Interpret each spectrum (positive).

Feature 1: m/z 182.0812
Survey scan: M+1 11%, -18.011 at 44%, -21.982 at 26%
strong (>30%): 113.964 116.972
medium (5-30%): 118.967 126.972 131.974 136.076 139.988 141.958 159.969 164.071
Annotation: Ion formula probably C9H12NO3+. This scan alone may not settle the call. Some main peaks are unassigned, so the spectrum may be mixed. Observed at 12.7 min. Energy setting: 25.

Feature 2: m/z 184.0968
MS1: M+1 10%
strong (>30%): 113.964 124.076 [C7H10NO+ (loss of C2H4O2)] 184.097 [C9H14NO3+ (precursor)]
medium (5-30%): 110.060 [C6H8NO+ (loss of C3H6O2)] 117.979 118.967 131.974 138.091 [C8H12NO+ (loss of CH2O2)] 141.958 166.086 [C9H12NO2+ (loss of H2O)]
Annotation: Ion formula probably C9H14NO3+. The call may need more than this one scan. Observed at 12.6 min. Energy setting: 25.

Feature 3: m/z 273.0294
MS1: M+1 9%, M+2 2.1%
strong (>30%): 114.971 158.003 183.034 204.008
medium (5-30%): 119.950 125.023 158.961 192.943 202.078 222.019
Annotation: Likely iron adduct ion: FeC9H15NO5+. Observed at 12.6 min. Energy setting: 25.

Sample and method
Species: Homo sapiens
Mass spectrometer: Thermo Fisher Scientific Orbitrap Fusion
Sample: clinical group: maternal vitamin D sufficient (25-D >45 ng/mL); material: infant stool; extract: methanol; sample source: Infant Stool MS Ionization; chromatography: Reversed phase; Phenomenex Luna C18 (100 mm x 1 mm, 3-micron, 100 angstrom Pore); vitamin d status: High
Study: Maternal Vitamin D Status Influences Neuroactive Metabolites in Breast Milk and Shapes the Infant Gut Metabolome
